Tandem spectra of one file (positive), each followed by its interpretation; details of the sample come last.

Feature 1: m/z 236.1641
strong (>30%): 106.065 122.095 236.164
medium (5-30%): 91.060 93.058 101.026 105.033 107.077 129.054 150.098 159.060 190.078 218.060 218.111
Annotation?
C14H22NO2+; most likely C14H21NO2 as [M+H]+. No structure assigned. tR 693 s.

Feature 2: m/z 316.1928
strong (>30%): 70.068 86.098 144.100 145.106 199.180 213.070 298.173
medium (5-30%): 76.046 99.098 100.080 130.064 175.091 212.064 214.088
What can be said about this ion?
Ion formula probably C15H27N2O5+. What was isolated is the M+1 isotope of that ion. tR 693 s.

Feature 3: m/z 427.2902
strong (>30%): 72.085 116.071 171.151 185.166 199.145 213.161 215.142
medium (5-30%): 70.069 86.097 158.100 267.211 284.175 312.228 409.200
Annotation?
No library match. Formula: undetermined. Small ions: 116.071 C5H10NO2+, 86.097 C5H12N+. Commonly read as 86.097 (leucine or isoleucine immonium), though other structures fit. tR 693 s.

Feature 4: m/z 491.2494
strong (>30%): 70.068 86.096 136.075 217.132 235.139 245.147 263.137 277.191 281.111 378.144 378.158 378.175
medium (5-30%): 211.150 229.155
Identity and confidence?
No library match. Formula: undetermined. Small ions: 86.096 C5H12N+. Commonly read as 86.096 (leucine or isoleucine immonium), though other structures fit. tR 694 s.

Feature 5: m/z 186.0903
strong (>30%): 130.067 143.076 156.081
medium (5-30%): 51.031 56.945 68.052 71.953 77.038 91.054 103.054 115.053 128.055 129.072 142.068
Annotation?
The ion is C12H12NO+. May be an in-source fragment. Much of the strong signal is not assigned to this ion. tR 694 s.

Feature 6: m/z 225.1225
strong (>30%): 137.070 [C7H9N2O+ loss of C4H8O2] 152.095 181.134 [C10H17N2O+ loss of CO2] 192.997 209.030
medium (5-30%): 56.052 91.054 [C7H7+] 109.076 [C6H9N2+] 119.060 [C7H7N2+] 138.083 151.084 164.967 166.120 166.977
Identity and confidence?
C11H17N2O3+; most likely C11H16N2O3 as [M+H]+. No structure assigned. Confidence 0.86. tR 694 s.

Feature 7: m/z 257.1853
strong (>30%): 70.067 144.101 [C7H14NO2+]
medium (5-30%): 86.097 [C5H12N+]
weak (<5%): 116.072 158.113 257.188 [C13H25N2O3+ precursor]
Best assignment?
[M+H]+ of C13H24N2O3; a weak lead is CCOC(=O)C1CCCN1C(=O)C(N)C(C)CC or something close to it. Confidence 0.52. tR 694 s.
Structure candidates for C13H24N2O3 [M+H]+, most likely first: CCOC(=O)C1CCCN1C(=O)C(N)C(C)CC (0.28) | none of these (0.72)

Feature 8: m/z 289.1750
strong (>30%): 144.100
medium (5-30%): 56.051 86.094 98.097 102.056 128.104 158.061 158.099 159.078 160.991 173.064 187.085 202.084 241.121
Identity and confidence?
C13H25N2O5+; most likely C13H24N2O5 as [M+H]+. No structure assigned. Much of the strong signal is not assigned to this ion. tR 694 s.

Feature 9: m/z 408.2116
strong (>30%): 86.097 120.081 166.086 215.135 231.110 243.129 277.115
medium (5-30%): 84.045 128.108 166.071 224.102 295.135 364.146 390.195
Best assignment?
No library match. Formula: undetermined. Small ions: 120.081 C8H10N+, 86.097 C5H12N+, 84.045 C4H6NO+. Commonly read as 120.081 (phenylalanine immonium), 86.097 (leucine or isoleucine immonium), though other structures fit. tR 694 s.

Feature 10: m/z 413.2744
strong (>30%): 86.098 116.070 [C5H10NO2+] 157.134 [C8H17N2O+] 185.128 [C9H17N2O2+] 229.155 [C11H21N2O3+] 298.214 [C15H28N3O3+]
medium (5-30%): 70.068 253.192 [C14H25N2O2+] 413.275 [C20H37N4O5+ precursor]
weak (<5%): 69.072 114.090 155.118 183.088 367.193
What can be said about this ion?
[M+H]+ of C20H36N4O5; a weak lead is CCC(C)C(N)C(=O)NC(CC(C)C)C(=O)NC(C)C(=O)N1CCCC1C(=O)O or something close to it. Class: Polypeptides. Confidence 0.52. tR 695 s.

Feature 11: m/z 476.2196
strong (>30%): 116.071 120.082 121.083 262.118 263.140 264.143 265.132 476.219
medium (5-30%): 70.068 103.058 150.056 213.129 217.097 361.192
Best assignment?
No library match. Formula: undetermined. Small ions: 120.082 C8H10N+, 116.071 C5H10NO2+. Commonly read as 120.082 (phenylalanine immonium), though other structures fit. tR 695 s.

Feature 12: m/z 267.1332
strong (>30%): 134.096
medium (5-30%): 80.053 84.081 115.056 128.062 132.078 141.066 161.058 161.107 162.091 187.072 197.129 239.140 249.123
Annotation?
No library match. Ranked ion formulas (unconfirmed): C13H19N2O4+ (78% of fragment height). Top candidate: [M+H]+ of C13H18N2O4. Assuming C13H19N2O4+: fragments: 249.123 C13H17N2O3+, 239.140 C12H19N2O3+, 197.129 C10H17N2O2+, 187.072 C7H11N2O4+, 162.091 C10H12NO+, 161.107 C10H13N2+, 141.066 C6H9N2O2+, 134.096 C9H12N+, 84.081 C5H10N+. tR 695 s.

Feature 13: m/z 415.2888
strong (>30%): 70.066 [C4H8N+] 86.097 [C5H12N+] 157.131 169.136 226.116 231.158 231.169 [C11H23N2O3+]
medium (5-30%): 129.103 [C6H13N2O+] 144.104 162.094 185.132 [C14H17+] 186.127 [C13H16N+] 197.127 [C10H17N2O2+] 298.216
Annotation?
C20H39N4O5+; most likely C20H38N4O5 as [M+H]+. No structure assigned. This scan alone may not settle the call. Confidence 0.81. tR 696 s.

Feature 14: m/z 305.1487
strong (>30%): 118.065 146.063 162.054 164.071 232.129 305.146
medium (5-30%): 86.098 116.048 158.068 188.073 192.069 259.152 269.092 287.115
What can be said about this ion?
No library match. Formula: undetermined. Small ions: 118.065 C8H8N+. tR 697 s.

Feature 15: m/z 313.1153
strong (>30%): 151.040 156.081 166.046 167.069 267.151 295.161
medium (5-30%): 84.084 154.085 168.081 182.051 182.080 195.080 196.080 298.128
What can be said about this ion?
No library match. Formula: undetermined. Small ions: 156.081 C11H10N+. tR 697 s.

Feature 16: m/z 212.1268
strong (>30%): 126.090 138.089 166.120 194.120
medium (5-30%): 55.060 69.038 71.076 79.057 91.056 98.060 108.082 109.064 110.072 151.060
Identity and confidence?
C11H18NO3+; most likely C11H17NO3 as [M+H]+. No structure assigned. tR 698 s.

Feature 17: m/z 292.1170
strong (>30%): 189.054 [C11H9O3+] 246.106 292.118 [C15H18NO5+ precursor]
medium (5-30%): 70.067 98.060 [C5H8NO+] 103.054 [C8H7+] 128.064 129.072 131.049 [C9H7O+] 137.056 157.066 161.059 [C10H9O2+] 191.070 [C11H11O3+] 246.156
What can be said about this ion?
C15H18NO5+; most likely C15H17NO5 as [M+H]+. No structure assigned. Confidence 0.76. tR 698 s.

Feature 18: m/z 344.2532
strong (>30%): 72.083 86.098 [C5H12N+] 185.165 [C10H21N2O+] 213.159 [C11H21N2O2+] 245.185 [C12H25N2O3+ loss of C5H9NO]
medium (5-30%): 55.058 178.065
weak (<5%): 57.063 132.104 178.077 199.183 224.094 234.100 326.197
What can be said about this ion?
[M+H]+ of C17H33N3O4; a weak lead is Val-Leu-Ile, CCC(C)C(NC(=O)C(CC(C)C)NC(=O)C(N)C(C)C)C(=O)O or something close to it. Class: Polypeptides. Confidence 0.51. tR 698 s.
Structure candidates for C17H33N3O4 [M+H]+, most likely first: Val-Ile-Ile, CCC(C)C(NC(=O)C(NC(=O)C(N)C(C)C)C(C)CC)C(=O)O (0.06) | Val-Ile-Leu, CCC(C)C(NC(=O)C(N)C(C)C)C(=O)NC(CC(C)C)C(=O)O (0.04) | Val-Leu-Ile, CCC(C)C(NC(=O)C(CC(C)C)NC(=O)C(N)C(C)C)C(=O)O (0.03) | none of these (0.87)

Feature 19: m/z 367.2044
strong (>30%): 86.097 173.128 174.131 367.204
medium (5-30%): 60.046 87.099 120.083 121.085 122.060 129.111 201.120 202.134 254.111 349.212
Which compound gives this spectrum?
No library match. Ranked ion formulas (unconfirmed): C19H31N2O3S+ (61% of fragment height). Small ions: 121.085 C5H13O3+, 86.097 C5H12N+. Commonly read as 86.097 (leucine or isoleucine immonium), though other structures fit. tR 698 s.

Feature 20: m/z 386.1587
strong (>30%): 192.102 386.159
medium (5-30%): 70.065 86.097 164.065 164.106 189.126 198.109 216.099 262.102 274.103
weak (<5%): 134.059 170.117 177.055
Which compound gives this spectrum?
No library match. Formula: undetermined. Small ions: 86.097 C5H12N+, 70.065 C4H8N+. Commonly read as 86.097 (leucine or isoleucine immonium), though other structures fit. tR 698 s.

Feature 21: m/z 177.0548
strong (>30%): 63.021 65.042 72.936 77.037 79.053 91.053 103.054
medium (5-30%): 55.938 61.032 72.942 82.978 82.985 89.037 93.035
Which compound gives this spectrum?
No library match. Formula: undetermined. Neutral losses: C2H2O3 to 103.054. Small ions: 93.035 C6H5O+. tR 699 s.

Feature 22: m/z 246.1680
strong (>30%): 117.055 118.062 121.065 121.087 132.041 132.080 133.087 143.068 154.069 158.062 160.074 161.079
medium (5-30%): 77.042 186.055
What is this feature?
Ion formula probably C15H21N2O+. What was isolated is the M+1 isotope of that ion. tR 699 s.

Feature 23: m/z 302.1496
strong (>30%): 128.050 [C9H6N+] 130.066 [C9H8N+] 132.047 157.078 158.057 [C5H8N3O3+] 284.141 [C16H18N3O2+ loss of H2O] 302.153 [C16H20N3O3+ precursor]
medium (5-30%): 141.103 [C7H13N2O+] 146.061 175.086 [C10H11N2O+] 185.074 214.086 [C13H12NO2+ loss of C3H8N2O] 229.132 [C14H17N2O+ loss of C2H3NO2] 256.144 [C15H18N3O+ loss of CH2O2]
Best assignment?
[M+H]+ of C16H19N3O3; a weak lead is CC(C)C1NC(=O)C2CC3(O)c4ccccc4NC3N2C1=O or something close to it. Confidence 0.56. tR 699 s.
Structure candidates for C16H19N3O3 [M+H]+, most likely first: CC(C)C1NC(=O)C2CC3(O)c4ccccc4NC3N2C1=O (0.56) | none of these (0.44)

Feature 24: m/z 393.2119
strong (>30%): 86.096 [C5H12N+] 120.084 155.117 [C8H15N2O+] 200.139 [C9H18N3O2+] 375.167
medium (5-30%): 141.100 151.042 183.116 [C14H15+] 216.063 [C7H10N3O5+] 228.135 [C10H18N3O3+] 233.078 234.077 [C12H12NO4+] 234.094 375.131
What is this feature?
C19H29N4O5+; most likely C19H28N4O5 as [M+H]+. No structure assigned. Confidence 0.75. tR 700 s.
Structure candidates for C19H28N4O5 [M+H]+, most likely first: Gln-Val-Phe, CC(C)C(NC(=O)C(N)CCC(N)=O)C(=O)NC(Cc1ccccc1)C(=O)O (0.11) | Asn-Leu-Phe, CC(C)CC(NC(=O)C(N)CC(N)=O)C(=O)NC(Cc1ccccc1)C(=O)O (0.07) | Asn-Ile-Phe, CCC(C)C(NC(=O)C(N)CC(N)=O)C(=O)NC(Cc1ccccc1)C(=O)O (0.07) | Leu-Asn-Phe, CC(C)CC(N)C(=O)NC(CC(N)=O)C(=O)NC(Cc1ccccc1)C(=O)O (0.05) | none of these (0.70)

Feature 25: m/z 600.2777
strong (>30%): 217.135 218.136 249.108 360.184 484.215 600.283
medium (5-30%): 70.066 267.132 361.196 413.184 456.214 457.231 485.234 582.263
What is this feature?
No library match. Formula: undetermined. Small ions: 70.066 C4H8N+. Commonly read as 70.066 (proline immonium), though other structures fit. tR 700 s.

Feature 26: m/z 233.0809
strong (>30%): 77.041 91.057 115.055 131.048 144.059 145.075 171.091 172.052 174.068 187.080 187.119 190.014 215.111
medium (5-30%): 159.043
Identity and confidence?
C13H13O4+; most likely C13H12O4 as [M+H]+. No structure assigned. Much of the strong signal is not assigned to this ion. tR 701 s.

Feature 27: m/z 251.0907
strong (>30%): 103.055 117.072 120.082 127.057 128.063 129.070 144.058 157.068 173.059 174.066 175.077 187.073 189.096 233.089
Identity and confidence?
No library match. Formula: undetermined. Small ions: 129.070 C10H9+, 103.055 C8H7+. tR 701 s.

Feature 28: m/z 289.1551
strong (>30%): 130.065 [C9H8N+] 158.059 [C10H8NO+] 243.149 [C15H19N2O+ loss of CH2O2] 289.153 [C16H21N2O3+ precursor]
medium (5-30%): 115.052 128.049 [C9H6N+] 132.044 [C8H6NO+] 132.079 144.101 [C7H14NO2+] 146.062 156.104 157.076 [C10H9N2+] 160.074 187.084
Annotation?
C16H21N2O3+; most likely C16H20N2O3 as [M+H]+. No structure assigned. Confidence 0.78. tR 701 s.

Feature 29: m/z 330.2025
strong (>30%): 72.084 86.098 [C5H12N+] 128.106 [C7H14NO+] 129.103 [C6H13N2O+] 175.106 330.199 [C15H28N3O5+ precursor]
medium (5-30%): 118.088 [C5H12NO2+] 197.124 254.156 255.169 [C13H23N2O3+ loss of C2H5NO2] 257.100 284.170 285.129 312.132
Annotation?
Ion formula probably C15H28N3O5+. Confidence 0.64. tR 701 s.

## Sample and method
Source given for the study: vinegar
Acquired on: Agilent 5977B,  TripleTOF5600
Material: commercial vinegar
Data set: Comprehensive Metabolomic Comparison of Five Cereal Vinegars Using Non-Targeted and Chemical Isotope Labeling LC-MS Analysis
